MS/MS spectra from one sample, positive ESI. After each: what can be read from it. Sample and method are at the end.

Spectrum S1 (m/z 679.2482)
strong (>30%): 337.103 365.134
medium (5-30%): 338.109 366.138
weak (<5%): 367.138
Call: Formula candidates: C29H43O18+ (score 0.30, explains 100%). RT = 72 s

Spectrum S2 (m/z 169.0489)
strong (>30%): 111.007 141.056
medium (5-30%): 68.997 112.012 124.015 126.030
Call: [M+H]+ of C8H8O4; best candidate, uncertain: 2,6-Dimethoxyquinone, COC1=CC(=O)C=C(OC)C1=O. Class: Organooxygen compounds. RT = 107 s.
Assigned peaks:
  m/z 68.997 C3HO2+
  m/z 111.007 C5H3O3+
  m/z 141.056 C7H9O3+
Candidates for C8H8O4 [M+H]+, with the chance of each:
  2,6-Dimethoxyquinone, COC1=CC(=O)C=C(OC)C1=O 0.60
  2,5-Dimethoxy-1,4-benzoquinone, COC1=CC(=O)C(OC)=CC1=O 0.14
  4,5-dimethoxycyclohexa-3,5-diene-1,2-dione, COC1=CC(=O)C(=O)C=C1OC 0.05
  3,5-dimethoxycyclohexa-3,5-diene-1,2-dione, COC1=CC(=O)C(=O)C(OC)=C1 0.04
  none of these 0.17

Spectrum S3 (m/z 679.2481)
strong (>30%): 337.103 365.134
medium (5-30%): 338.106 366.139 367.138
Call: Formula candidates: C29H43O18+ (score 0.27, explains 100%). RT = 134 s

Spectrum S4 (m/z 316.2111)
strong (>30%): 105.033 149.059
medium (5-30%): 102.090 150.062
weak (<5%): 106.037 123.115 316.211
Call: C16H30NO5+; most likely C16H29NO5 as [M+H]+. No structure assigned. A better scan would help confirm this. RT = 142 s.
Assigned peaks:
  m/z 102.090 C5H12NO+
  m/z 105.033 C7H5O+
  m/z 123.115 C9H15+
  m/z 149.059 C9H9O2+
  m/z 316.211 C16H30NO5+ precursor
Candidates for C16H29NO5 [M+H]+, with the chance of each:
  COC(=O)CCC(=O)OCCN1C(C)(C)CC(O)CC1(C)C 0.09
  CC1(C)CC(OC(=O)CCCC(=O)O)CC(C)(C)N1CCO (in silico) 0.03
  none of these 0.88

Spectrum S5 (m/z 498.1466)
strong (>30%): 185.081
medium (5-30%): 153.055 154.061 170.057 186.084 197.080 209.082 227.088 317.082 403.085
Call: Ion formula probably C19H29N3NaO9S+. This ion alone may not settle the call. RT = 150 s.
Assigned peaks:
  m/z 153.055 C8H9O3+
  m/z 209.082 C11H13O4+

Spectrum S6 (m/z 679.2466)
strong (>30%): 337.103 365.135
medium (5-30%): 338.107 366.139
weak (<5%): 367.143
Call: Formula candidates: C29H43O18+ (score 0.38, explains 100%). RT = 165 s

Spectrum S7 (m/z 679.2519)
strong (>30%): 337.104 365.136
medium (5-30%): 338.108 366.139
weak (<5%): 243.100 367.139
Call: Formula candidates: C40H39O10+ (score 0.15, explains 100%). RT = 170 s

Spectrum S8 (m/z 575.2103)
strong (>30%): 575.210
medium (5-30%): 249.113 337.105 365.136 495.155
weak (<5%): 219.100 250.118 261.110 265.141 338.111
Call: [M+Na]+ of C27H36O12; probably Lyoniside, COc1cc(C2c3c(cc(OC)c(O)c3OC)CC(CO)C2COC2OCC(O)C(O)C2O)cc(OC)c1O or a near isomer. RT = 193 s.
Assigned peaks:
  m/z 249.113 C14H17O4+
  m/z 337.105 C18H18NaO5+
  m/z 365.136 C20H22NaO5+
  m/z 495.155 C23H27O12+
  m/z 575.210 C27H36NaO12+ precursor
Candidates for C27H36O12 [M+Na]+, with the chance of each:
  Lyoniside, COc1cc(C2c3c(cc(OC)c(O)c3OC)CC(CO)C2COC2OCC(O)C(O)C2O)cc(OC)c1O 0.42
  none of these 0.58

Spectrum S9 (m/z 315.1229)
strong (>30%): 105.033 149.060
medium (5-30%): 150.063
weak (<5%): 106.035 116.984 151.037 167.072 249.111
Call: [M+H]+ of C18H18O5; best candidate, uncertain: Diethylene glycol dibenzoate, O=C(OCCOCCOC(=O)c1ccccc1)c1ccccc1. RT = 195 s.
Assigned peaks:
  m/z 105.033 C7H5O+
  m/z 149.060 C9H9O2+
Candidates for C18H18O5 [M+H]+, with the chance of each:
  Diethylene glycol dibenzoate, O=C(OCCOCCOC(=O)c1ccccc1)c1ccccc1 0.56
  none of these 0.44

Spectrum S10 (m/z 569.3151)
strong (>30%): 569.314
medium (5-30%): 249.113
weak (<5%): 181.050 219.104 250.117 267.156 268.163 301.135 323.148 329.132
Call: [M+Na]+ of C24H50O13; best candidate, uncertain: dodecaethylene glycol, OCCOCCOCCOCCOCCOCCOCCOCCOCCOCCOCCOCCO. This ion alone may not settle the call. RT = 197 s.
Assigned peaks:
  m/z 181.050 C9H9O4+
  m/z 219.104 C13H15O3+
  m/z 569.314 C24H50NaO13+ precursor

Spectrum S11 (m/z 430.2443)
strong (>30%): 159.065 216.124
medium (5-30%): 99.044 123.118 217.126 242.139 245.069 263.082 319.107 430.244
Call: [M+H]+ of C21H35NO8, probably COC(=O)CCC(=O)OCCN1C(C)(C)CC(OC(=O)CCC(=O)OC)CC1(C)C. Class: Carboxylic acids and derivatives. RT = 204 s.
Assigned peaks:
  m/z 99.044 C5H7O2+
  m/z 123.118 C9H15+
  m/z 159.065 C7H11O4+ (piece *CCOC(=O)CCC(=O)OC)
  m/z 216.124 C10H18NO4+
  m/z 242.139 C12H20NO4+
  m/z 245.069 C10H13O7+
  m/z 430.244 C21H36NO8+ precursor
Candidates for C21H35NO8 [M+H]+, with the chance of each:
  COC(=O)CCC(=O)OCCN1C(C)(C)CC(OC(=O)CCC(=O)OC)CC1(C)C 0.76
  none of these 0.24

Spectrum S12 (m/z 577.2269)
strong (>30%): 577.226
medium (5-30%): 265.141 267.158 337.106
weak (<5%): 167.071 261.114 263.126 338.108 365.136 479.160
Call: Ion formula probably C27H38NaO12+. RT = 206 s.
Assigned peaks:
  m/z 167.071 C9H11O3+
  m/z 261.114 C15H17O4+
  m/z 337.106 C18H18NaO5+
  m/z 365.136 C20H22NaO5+
  m/z 479.160 C23H27O11+
  m/z 577.226 C27H38NaO12+ precursor
Candidates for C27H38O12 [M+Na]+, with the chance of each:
  Ssioriside, COc1cc(CC(CO)C(COC2OCC(O)C(O)C2O)Cc2cc(OC)c(O)c(OC)c2)cc(OC)c1O 0.44
  none of these 0.56

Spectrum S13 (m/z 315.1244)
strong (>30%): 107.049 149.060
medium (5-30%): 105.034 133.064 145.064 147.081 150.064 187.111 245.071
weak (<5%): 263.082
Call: [M+H]+ of C18H18O5, probably Diethylene glycol dibenzoate, O=C(OCCOCCOC(=O)c1ccccc1)c1ccccc1. RT = 213 s.
Assigned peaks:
  m/z 105.034 C7H5O+ benzoyl
  m/z 107.049 C7H7O+ (piece *C(=O)c1ccccc1)
  m/z 133.064 C9H9O+
  m/z 145.064 C10H9O+
  m/z 147.081 C10H11O+
  m/z 149.060 C9H9O2+ (piece *CCOC(=O)c1ccccc1)
  m/z 187.111 C13H15O+
Candidates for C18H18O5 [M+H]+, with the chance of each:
  Diethylene glycol dibenzoate, O=C(OCCOCCOC(=O)c1ccccc1)c1ccccc1 0.90
  none of these 0.10

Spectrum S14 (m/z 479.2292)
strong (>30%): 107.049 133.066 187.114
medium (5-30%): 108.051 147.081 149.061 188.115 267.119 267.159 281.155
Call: C25H35O9+; most likely C25H34O9 as [M+H]+. No structure assigned. RT = 216 s.
Assigned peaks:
  m/z 107.049 C7H7O+
  m/z 133.066 C9H9O+
  m/z 147.081 C10H11O+
  m/z 149.061 C9H9O2+
  m/z 187.114 C13H15O+
  m/z 267.159 C15H23O4+
  m/z 281.155 C19H21O2+
Candidates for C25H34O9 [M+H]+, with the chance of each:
  OCC1OC(OC(CCc2ccc(O)cc2)CC(O)CCc2ccc(O)cc2)C(O)C(O)C1O 0.23
  none of these 0.77

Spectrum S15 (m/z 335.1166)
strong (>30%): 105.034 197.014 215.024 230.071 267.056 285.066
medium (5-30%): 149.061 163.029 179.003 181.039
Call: Likely metal adduct ion. RT = 221 s

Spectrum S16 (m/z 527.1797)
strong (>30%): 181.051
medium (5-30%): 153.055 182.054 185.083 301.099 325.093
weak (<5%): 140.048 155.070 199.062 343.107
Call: [M+H]+ of C24H30O13; a weak lead is COc1cc(C(=O)OCC2OC(Oc3cc(OC)c(OC)c(OC)c3)C(O)C(O)C2O)cc(OC)c1O or something close to it. Class: Tannins. RT = 224 s.
Assigned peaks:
  m/z 153.055 C8H9O3+
  m/z 155.070 C8H11O3+
  m/z 181.051 C9H9O4+
  m/z 185.083 C9H13O4+
  m/z 199.062 C9H11O5+
  m/z 325.093 C15H17O8+
  m/z 343.107 C15H19O9+
Candidates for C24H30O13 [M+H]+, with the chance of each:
  COc1cc(C(=O)OCC2OC(Oc3cc(OC)c(OC)c(OC)c3)C(O)C(O)C2O)cc(OC)c1O 0.12
  COc1cc(OC)c(OC2OC(COC(=O)c3cc(OC)c(O)c(OC)c3)C(O)C(O)C2O)c(OC)c1 (in silico) 0.04
  none of these 0.84

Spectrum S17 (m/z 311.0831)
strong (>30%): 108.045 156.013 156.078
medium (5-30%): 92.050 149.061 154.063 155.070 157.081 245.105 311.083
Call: [M+H]+ of C12H14N4O4S, probably Sulfadimethoxine, COc1cc(NS(=O)(=O)c2ccc(N)cc2)nc(OC)n1. RT = 230 s.
Assigned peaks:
  m/z 92.050 C6H6N+ (piece *c1ccc(N)cc1)
  m/z 108.045 C6H6NO+
  m/z 149.061 C9H9O2+
  m/z 155.070 C8H11O3+
  m/z 156.013 C6H6NO2S+ (piece *S(=O)(=O)c1ccc(N)cc1)
  m/z 156.078 C6H10N3O2+ (piece *Nc1cc(OC)nc(OC)n1)
  m/z 245.105 C12H13N4O2+
  m/z 311.083 C12H15N4O4S+ precursor
Candidates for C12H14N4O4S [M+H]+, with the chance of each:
  Sulfadimethoxine, COc1cc(NS(=O)(=O)c2ccc(N)cc2)nc(OC)n1 0.78
  sulphamoprine, COc1cc(OC)nc(NS(=O)(=O)c2ccc(N)cc2)n1 0.09
  Sulfadoxine, COc1ncnc(NS(=O)(=O)c2ccc(N)cc2)c1OC 0.05
  none of these 0.08

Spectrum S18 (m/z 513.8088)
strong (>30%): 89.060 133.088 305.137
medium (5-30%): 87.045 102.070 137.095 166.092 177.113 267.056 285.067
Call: Fragments with one fitting formula: 89.060 C4H9O2+, 87.045 C4H7O2+. RT = 234 s

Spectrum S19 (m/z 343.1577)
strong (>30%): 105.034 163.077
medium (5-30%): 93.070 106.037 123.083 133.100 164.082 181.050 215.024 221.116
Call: [M+H]+ of C20H22O5; best candidate, uncertain: Di(propylene glycol) dibenzoate, CC(COCC(C)OC(=O)c1ccccc1)OC(=O)c1ccccc1. Class: Benzene and substituted derivatives. RT = 247 s.
Assigned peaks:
  m/z 93.070 C7H9+
  m/z 105.034 C7H5O+
  m/z 133.100 C10H13+
  m/z 163.077 C10H11O2+
  m/z 181.050 C9H9O4+
  m/z 221.116 C13H17O3+
Candidates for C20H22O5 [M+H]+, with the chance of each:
  Di(propylene glycol) dibenzoate, CC(COCC(C)OC(=O)c1ccccc1)OC(=O)c1ccccc1 0.60
  2-(2-benzoyloxypropoxy)propyl benzoate, CC(COC(=O)c1ccccc1)OCC(C)OC(=O)c1ccccc1 0.11
  3-(3-benzoyloxypropoxy)propyl benzoate, O=C(OCCCOCCCOC(=O)c1ccccc1)c1ccccc1 0.10
  2-(1-benzoyloxypropan-2-yloxy)propyl benzoate, CC(COC(=O)c1ccccc1)OC(C)COC(=O)c1ccccc1 0.09
  none of these 0.10

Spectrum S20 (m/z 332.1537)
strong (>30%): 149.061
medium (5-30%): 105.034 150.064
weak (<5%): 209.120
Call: [M+NH4]+ of C18H18O5, probably Diethylene glycol dibenzoate, O=C(OCCOCCOC(=O)c1ccccc1)c1ccccc1. Class: Benzene and substituted derivatives. A better scan would help confirm this. RT = 252 s.
Assigned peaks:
  m/z 105.034 C7H5O+ benzoyl
  m/z 149.061 C9H9O2+ (piece *CCOC(=O)c1ccccc1)
Candidates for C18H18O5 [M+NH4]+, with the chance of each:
  Diethylene glycol dibenzoate, O=C(OCCOCCOC(=O)c1ccccc1)c1ccccc1 0.77
  none of these 0.23

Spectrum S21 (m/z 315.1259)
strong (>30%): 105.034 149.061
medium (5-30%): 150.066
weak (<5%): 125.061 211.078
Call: [M+H]+ of C18H18O5; probably Diethylene glycol dibenzoate, O=C(OCCOCCOC(=O)c1ccccc1)c1ccccc1 or a near isomer. RT = 257 s.
Assigned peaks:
  m/z 105.034 C7H5O+
  m/z 149.061 C9H9O2+
Candidates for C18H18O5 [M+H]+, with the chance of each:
  Diethylene glycol dibenzoate, O=C(OCCOCCOC(=O)c1ccccc1)c1ccccc1 0.48
  none of these 0.52

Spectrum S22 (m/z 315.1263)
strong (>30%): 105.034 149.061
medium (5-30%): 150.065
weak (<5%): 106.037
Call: [M+H]+ of C18H18O5; probably Diethylene glycol dibenzoate, O=C(OCCOCCOC(=O)c1ccccc1)c1ccccc1 or a near isomer. RT = 258 s.
Assigned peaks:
  m/z 105.034 C7H5O+
  m/z 149.061 C9H9O2+
Candidates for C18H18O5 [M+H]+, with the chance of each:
  Diethylene glycol dibenzoate, O=C(OCCOCCOC(=O)c1ccccc1)c1ccccc1 0.48
  none of these 0.52

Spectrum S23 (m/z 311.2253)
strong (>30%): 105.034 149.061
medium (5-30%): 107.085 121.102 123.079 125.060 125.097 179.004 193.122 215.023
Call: Ion formula probably C18H31O4+. A better scan would help confirm this. RT = 262 s.
Assigned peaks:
  m/z 105.034 C7H5O+
  m/z 107.085 C8H11+
  m/z 121.102 C9H13+
  m/z 125.060 C7H9O2+
  m/z 125.097 C8H13O+
  m/z 149.061 C9H9O2+
  m/z 193.122 C12H17O2+

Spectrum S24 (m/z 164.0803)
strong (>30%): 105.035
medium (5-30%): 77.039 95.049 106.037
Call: Composition C10H11O2+; not identified further. What was isolated is the M+1 isotope of that ion. RT = 263 s

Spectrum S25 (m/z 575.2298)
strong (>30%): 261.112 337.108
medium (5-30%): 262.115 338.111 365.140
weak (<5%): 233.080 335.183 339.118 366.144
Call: Ion formula probably C31H36NaO9+. RT = 265 s

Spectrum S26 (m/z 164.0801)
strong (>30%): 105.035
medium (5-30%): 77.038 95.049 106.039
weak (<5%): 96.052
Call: Composition C10H11O2+; not identified further. What was isolated is the M+1 isotope of that ion. RT = 268 s

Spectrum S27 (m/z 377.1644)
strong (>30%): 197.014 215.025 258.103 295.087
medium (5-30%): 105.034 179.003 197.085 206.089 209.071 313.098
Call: Formula candidates: C18H25N4O3S+ (score 0.17, explains 100%). RT = 274 s

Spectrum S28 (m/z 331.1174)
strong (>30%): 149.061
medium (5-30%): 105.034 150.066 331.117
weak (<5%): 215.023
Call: C16H20NaO6+; most likely C16H20O6 as [M+Na]+. No structure assigned. RT = 283 s.
Assigned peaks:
  m/z 105.034 C7H5O+
  m/z 149.061 C9H9O2+
  m/z 331.117 C16H20NaO6+ precursor
Candidates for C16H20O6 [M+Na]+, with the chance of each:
  2-[2-(2-prop-2-enoyloxyethoxy)ethoxy]ethyl benzoate, C=CC(=O)OCCOCCOCCOC(=O)c1ccccc1 0.09
  CCOC(=O)CC1(C2(c3ccccc3)OCCO2)OCCO1 0.08
  none of these 0.83

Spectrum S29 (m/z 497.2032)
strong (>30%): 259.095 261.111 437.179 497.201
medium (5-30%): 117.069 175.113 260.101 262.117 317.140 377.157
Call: C22H34NaO11+; most likely C22H34O11 as [M+Na]+. No structure assigned. A better scan would help confirm this. RT = 285 s.
Assigned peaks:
  m/z 175.113 C12H15O+
  m/z 437.179 C20H30NaO9+
  m/z 497.201 C22H34NaO11+ precursor

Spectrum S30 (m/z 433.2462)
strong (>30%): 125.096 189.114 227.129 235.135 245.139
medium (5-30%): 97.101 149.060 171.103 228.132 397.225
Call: Probably not a sample metabolite as such: magnesium adduct ion, MgC18H39N3O5S+. RT = 286 s

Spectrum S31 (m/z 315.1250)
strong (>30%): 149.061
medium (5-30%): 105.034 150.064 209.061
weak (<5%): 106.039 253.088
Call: [M+H]+ of C18H18O5; probably Diethylene glycol dibenzoate, O=C(OCCOCCOC(=O)c1ccccc1)c1ccccc1 or a near isomer. RT = 288 s.
Assigned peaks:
  m/z 105.034 C7H5O+
  m/z 149.061 C9H9O2+
  m/z 209.061 C14H9O2+
Candidates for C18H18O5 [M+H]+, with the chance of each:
  Diethylene glycol dibenzoate, O=C(OCCOCCOC(=O)c1ccccc1)c1ccccc1 0.48
  none of these 0.52

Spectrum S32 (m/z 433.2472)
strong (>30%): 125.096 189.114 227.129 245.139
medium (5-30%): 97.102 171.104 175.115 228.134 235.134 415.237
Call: Probably not a sample metabolite as such: magnesium adduct ion, MgC18H39N3O5S+. RT = 288 s

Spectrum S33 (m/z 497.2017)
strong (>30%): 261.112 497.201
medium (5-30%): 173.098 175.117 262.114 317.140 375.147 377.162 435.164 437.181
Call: Ion formula probably C22H34NaO11+. A better scan would help confirm this. RT = 296 s.
Assigned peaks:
  m/z 173.098 C12H13O+
  m/z 317.140 C16H22NaO5+
  m/z 375.147 C20H23O7+
  m/z 497.201 C22H34NaO11+ precursor

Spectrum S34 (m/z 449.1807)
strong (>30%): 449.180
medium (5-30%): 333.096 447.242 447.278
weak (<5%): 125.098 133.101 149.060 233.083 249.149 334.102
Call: Ion formula probably C21H30NaO9+. A better scan would help confirm this. RT = 299 s.
Assigned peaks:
  m/z 125.098 C8H13O+
  m/z 133.101 C10H13+
  m/z 149.060 C9H9O2+
  m/z 233.083 C13H13O4+
  m/z 333.096 C15H18NaO7+
  m/z 449.180 C21H30NaO9+ precursor

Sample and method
Source: Homo sapiens
MS platform: maXis
Preparation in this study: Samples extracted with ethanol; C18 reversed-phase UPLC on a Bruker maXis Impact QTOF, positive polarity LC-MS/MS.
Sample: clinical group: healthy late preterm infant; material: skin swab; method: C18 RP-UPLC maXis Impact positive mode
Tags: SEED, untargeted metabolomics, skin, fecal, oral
